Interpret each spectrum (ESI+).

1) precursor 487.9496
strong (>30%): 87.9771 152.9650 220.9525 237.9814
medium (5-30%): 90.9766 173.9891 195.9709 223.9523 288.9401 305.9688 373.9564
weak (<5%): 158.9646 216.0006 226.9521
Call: Reads as inorganic or metal-containing ion. RT = 12.8 min

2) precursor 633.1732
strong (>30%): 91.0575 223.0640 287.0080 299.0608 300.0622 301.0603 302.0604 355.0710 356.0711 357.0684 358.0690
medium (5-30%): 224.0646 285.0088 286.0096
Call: Not annotated. RT = 11.0 min

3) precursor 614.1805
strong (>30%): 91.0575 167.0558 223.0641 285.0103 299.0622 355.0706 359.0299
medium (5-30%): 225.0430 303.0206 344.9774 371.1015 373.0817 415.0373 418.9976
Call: Reads as siloxane background ion. RT = 11.4 min

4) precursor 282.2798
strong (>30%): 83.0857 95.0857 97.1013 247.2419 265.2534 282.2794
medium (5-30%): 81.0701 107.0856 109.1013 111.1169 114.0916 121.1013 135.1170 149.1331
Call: A weak lead: FA 18:1 amide, C18H35NO, [M+H]+. RT = 11.3 min.
Assigned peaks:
  m/z 81.0701 C6H9+
  m/z 83.0857 C6H11+ (loss of C12H25NO)
  m/z 95.0857 C7H11+ (loss of C11H25NO)
  m/z 97.1013 C7H13+ (loss of C11H23NO)
  m/z 107.0856 C8H11+ (loss of C10H25NO)
  m/z 109.1013 C8H13+ (loss of C10H23NO)
  m/z 111.1169 C8H15+ (loss of C10H21NO)
  m/z 114.0916 C6H12NO+ (loss of C12H24)
  m/z 121.1013 C9H13+ (loss of C9H23NO)
  m/z 135.1170 C10H15+ (loss of C8H21NO)
  m/z 149.1331 C11H17+ (loss of C7H19NO)
  m/z 247.2419 C18H31+ (loss of H2O + NH3)
  m/z 265.2534 C18H33O+ (loss of NH3)
  m/z 282.2794 C18H36NO+ (precursor)

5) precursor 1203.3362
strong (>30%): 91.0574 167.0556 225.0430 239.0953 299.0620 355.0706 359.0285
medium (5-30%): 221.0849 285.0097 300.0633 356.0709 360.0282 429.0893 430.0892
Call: Reads as siloxane background ion. RT = 12.2 min

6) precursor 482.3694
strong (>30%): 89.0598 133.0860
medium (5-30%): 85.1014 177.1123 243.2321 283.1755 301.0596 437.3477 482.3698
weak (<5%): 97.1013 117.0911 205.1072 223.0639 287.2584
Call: Ion C24H52NO8+, likely [M+NH4]+ of C24H48O8; structure open. Likely class: Carboxylic acids and derivatives. RT = 10.9 min.
Assigned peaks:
  m/z 85.1014 C6H13+
  m/z 89.0598 C4H9O2+
  m/z 97.1013 C7H13+
  m/z 117.0911 C6H13O2+
  m/z 133.0860 C6H13O3+
  m/z 177.1123 C8H17O4+
  m/z 205.1072 C9H17O5+
  m/z 243.2321 C15H31O2+
  m/z 283.1755 C12H27O7+ (loss of C12H25NO)
  m/z 287.2584 C17H35O3+ (loss of C7H17NO5)
  m/z 437.3477 C23H49O7+ (loss of CH3NO)
  m/z 482.3698 C24H52NO8+ (precursor)

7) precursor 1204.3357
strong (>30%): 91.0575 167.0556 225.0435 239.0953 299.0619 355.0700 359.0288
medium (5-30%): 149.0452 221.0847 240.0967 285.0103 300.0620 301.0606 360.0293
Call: Reads as siloxane background ion. RT = 11.2 min

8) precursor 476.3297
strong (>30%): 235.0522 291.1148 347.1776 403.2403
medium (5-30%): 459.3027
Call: [M+NH4]+ of C28H43O3P; best candidate, uncertain: bis(2,4-ditert-butylphenyl) hydrogen phosphite, CC(C)(C)c1ccc(OP(O)Oc2ccc(C(C)(C)C)cc2C(C)(C)C)c(C(C)(C)C)c1. Likely class: Benzene and substituted derivatives. RT = 11.9 min.
Structure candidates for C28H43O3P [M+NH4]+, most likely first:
  bis(2,4-ditert-butylphenyl) hydrogen phosphite, CC(C)(C)c1ccc(OP(O)Oc2ccc(C(C)(C)C)cc2C(C)(C)C)c(C(C)(C)C)c1 (0.57)
  something else (0.43)
Assigned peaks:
  m/z 235.0522 C12H12O3P+
  m/z 291.1148 C16H20O3P+ (loss of C12H27N)
  m/z 347.1776 C20H28O3P+ (loss of C8H19N)
  m/z 403.2403 C24H36O3P+ (loss of C4H11N)
  m/z 459.3027 C28H44O3P+ (loss of NH3)

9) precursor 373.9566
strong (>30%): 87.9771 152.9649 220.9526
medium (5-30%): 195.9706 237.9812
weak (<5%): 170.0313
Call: Reads as inorganic or metal-containing ion. RT = 12.3 min

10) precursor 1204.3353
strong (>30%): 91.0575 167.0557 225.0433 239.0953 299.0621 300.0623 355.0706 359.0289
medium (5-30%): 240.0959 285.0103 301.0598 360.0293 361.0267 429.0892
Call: Reads as siloxane background ion. RT = 11.9 min

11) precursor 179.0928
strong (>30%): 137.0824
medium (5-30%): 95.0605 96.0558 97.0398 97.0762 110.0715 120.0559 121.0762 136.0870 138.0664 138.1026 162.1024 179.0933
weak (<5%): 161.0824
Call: Ion C8H11N4O+, likely [M+H]+ of C8H10N4O; structure open. RT = 12.6 min.
Assigned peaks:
  m/z 95.0605 C5H7N2+ (loss of C3H4N2O)
  m/z 96.0558 C4H6N3+ (loss of C4H5NO)
  m/z 97.0398 C4H5N2O+ (loss of C4H6N2)
  m/z 97.0762 C5H9N2+ (loss of C3H2N2O)
  m/z 110.0715 C5H8N3+ (loss of C3H3NO)
  m/z 120.0559 C6H6N3+ (loss of C2H5NO)
  m/z 121.0762 C7H9N2+ (loss of CH2N2O)
  m/z 136.0870 C7H10N3+ (loss of HNCO)
  m/z 137.0824 C6H9N4+ (loss of C2H2O)
  m/z 138.0664 C6H8N3O+ (loss of C2H3N)
  m/z 161.0824 C8H9N4+ (loss of H2O)
  m/z 179.0933 C8H11N4O+ (precursor)

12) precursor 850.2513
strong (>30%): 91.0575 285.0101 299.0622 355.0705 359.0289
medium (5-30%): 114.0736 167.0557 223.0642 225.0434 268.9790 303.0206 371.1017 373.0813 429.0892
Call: Reads as siloxane background ion. RT = 11.5 min

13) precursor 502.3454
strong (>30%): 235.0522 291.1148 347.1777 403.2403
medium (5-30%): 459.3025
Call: Ranked ion formulas (unconfirmed): C30H49NO3P+, score 0.18. RT = 11.9 min

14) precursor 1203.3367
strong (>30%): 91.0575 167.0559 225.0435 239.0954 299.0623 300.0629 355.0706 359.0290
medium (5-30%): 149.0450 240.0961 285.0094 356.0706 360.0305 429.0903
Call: Reads as siloxane background ion. RT = 12.8 min

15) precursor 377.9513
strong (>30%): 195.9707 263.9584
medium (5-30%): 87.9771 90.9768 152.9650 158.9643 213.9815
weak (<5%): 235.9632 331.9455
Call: Reads as inorganic or metal-containing ion. RT = 12.4 min

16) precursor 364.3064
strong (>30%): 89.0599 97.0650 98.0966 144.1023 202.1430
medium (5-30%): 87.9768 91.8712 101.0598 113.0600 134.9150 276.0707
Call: Ion formula probably C19H42NO5+. RT = 10.8 min.
Assigned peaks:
  m/z 97.0650 C6H9O+
  m/z 98.0966 C6H12N+
  m/z 101.0598 C5H9O2+
  m/z 113.0600 C6H9O2+
  m/z 144.1023 C7H14NO2+

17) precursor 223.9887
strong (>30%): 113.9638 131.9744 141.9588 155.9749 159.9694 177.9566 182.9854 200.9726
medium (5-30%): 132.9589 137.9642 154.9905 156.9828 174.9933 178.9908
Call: Reads as inorganic or metal-containing ion. RT = 10.8 min

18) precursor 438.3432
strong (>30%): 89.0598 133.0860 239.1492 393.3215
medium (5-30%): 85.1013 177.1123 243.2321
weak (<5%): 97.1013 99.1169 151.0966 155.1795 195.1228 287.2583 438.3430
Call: Ion formula probably C22H48NO7+. This ion alone may not settle the call. RT = 11.0 min.
Assigned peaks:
  m/z 85.1013 C6H13+
  m/z 89.0598 C4H9O2+
  m/z 97.1013 C7H13+
  m/z 133.0860 C6H13O3+
  m/z 151.0966 C6H15O4+
  m/z 177.1123 C8H17O4+
  m/z 239.1492 C10H23O6+ (loss of C12H25NO)
  m/z 243.2321 C15H31O2+ (loss of C7H17NO5)
  m/z 393.3215 C21H45O6+ (loss of CH3NO)
  m/z 438.3430 C22H48NO7+ (precursor)

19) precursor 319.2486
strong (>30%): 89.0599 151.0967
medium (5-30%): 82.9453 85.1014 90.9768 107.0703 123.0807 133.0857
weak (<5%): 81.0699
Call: Ion formula probably C17H35O5+. This ion alone may not settle the call. RT = 10.8 min.
Assigned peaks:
  m/z 81.0699 C6H9+
  m/z 85.1014 C6H13+
  m/z 107.0703 C4H11O3+
  m/z 123.0807 C8H11O+ (loss of C9H24O4)
  m/z 151.0967 C6H15O4+ (loss of C11H20O)

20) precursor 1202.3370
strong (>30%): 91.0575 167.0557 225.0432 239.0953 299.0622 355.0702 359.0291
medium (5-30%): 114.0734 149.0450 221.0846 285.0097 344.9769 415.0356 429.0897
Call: Reads as siloxane background ion. RT = 11.3 min

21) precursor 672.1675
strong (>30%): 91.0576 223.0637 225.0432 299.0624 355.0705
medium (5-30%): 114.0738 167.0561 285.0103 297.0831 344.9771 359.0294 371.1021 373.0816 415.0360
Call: Reads as siloxane background ion. RT = 12.9 min

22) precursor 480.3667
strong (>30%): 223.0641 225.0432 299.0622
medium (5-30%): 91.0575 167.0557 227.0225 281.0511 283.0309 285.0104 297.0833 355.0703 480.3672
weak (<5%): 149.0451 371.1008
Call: Reads as siloxane background ion. RT = 11.0 min

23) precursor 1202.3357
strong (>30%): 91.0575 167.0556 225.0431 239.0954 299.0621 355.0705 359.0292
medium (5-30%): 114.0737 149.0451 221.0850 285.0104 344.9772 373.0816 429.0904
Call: Reads as siloxane background ion. RT = 12.5 min

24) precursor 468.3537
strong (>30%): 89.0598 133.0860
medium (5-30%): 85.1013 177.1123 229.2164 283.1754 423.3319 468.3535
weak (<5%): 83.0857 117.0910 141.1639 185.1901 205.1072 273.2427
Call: Ion C23H50NO8+, likely [M+NH4]+ of C23H46O8; structure open. This scan alone may not settle the call. RT = 10.7 min.
Structure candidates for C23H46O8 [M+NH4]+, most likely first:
  CCCCCCCCCCOCCOCCOCCOCCOCCOCC(=O)OC (0.12)
  something else (0.88)
Assigned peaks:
  m/z 85.1013 C6H13+
  m/z 89.0598 C4H9O2+
  m/z 133.0860 C6H13O3+
  m/z 177.1123 C8H17O4+
  m/z 229.2164 C14H29O2+
  m/z 273.2427 C16H33O3+ (loss of C7H17NO5)
  m/z 283.1754 C12H27O7+ (loss of C11H23NO)
  m/z 423.3319 C22H47O7+ (loss of CH3NO)
  m/z 468.3535 C23H50NO8+ (precursor)

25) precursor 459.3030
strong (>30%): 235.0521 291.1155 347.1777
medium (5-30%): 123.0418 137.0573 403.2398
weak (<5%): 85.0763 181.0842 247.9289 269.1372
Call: Ion formula probably C28H44O3P+. Likely class: Benzene and substituted derivatives. RT = 11.9 min.
Structure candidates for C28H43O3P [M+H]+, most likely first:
  bis(2,4-ditert-butylphenyl) hydrogen phosphite, CC(C)(C)c1ccc(OP(O)Oc2ccc(C(C)(C)C)cc2C(C)(C)C)c(C(C)(C)C)c1 (0.45)
  something else (0.55)
Assigned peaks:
  m/z 235.0521 C12H12O3P+
  m/z 291.1155 C16H20O3P+ (loss of C12H24)
  m/z 347.1777 C20H28O3P+ (loss of C8H16)
  m/z 403.2398 C24H36O3P+ (loss of C4H8)

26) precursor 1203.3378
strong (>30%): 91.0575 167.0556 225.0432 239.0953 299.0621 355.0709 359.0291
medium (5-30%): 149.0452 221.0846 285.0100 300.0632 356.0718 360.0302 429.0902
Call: Reads as siloxane background ion. RT = 11.7 min

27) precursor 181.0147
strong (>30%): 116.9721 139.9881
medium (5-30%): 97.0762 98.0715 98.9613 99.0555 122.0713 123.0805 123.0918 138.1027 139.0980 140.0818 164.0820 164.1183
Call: Reads as inorganic or metal-containing ion. RT = 11.9 min

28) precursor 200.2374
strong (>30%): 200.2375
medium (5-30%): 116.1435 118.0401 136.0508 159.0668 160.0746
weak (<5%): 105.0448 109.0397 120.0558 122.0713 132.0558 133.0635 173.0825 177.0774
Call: Ion formula probably C13H30N+. RT = 11.5 min

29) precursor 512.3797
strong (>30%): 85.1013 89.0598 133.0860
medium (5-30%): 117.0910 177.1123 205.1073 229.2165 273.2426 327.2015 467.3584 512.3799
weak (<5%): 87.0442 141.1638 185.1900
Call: Ion C25H54NO9+, likely [M+NH4]+ of C25H50O9; structure open. This scan alone may not settle the call. RT = 10.7 min.
Assigned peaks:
  m/z 85.1013 C6H13+
  m/z 87.0442 C4H7O2+
  m/z 89.0598 C4H9O2+
  m/z 117.0910 C6H13O2+
  m/z 133.0860 C6H13O3+
  m/z 177.1123 C8H17O4+
  m/z 205.1073 C9H17O5+
  m/z 229.2165 C14H29O2+
  m/z 273.2426 C16H33O3+
  m/z 327.2015 C14H31O8+ (loss of C11H23NO)
  m/z 467.3584 C24H51O8+ (loss of CH3NO)
  m/z 512.3799 C25H54NO9+ (precursor)

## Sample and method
Acquired on: Q Exactive
Method: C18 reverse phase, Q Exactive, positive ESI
Run type: blank
Project: Lab ETNP 2017 and 2018
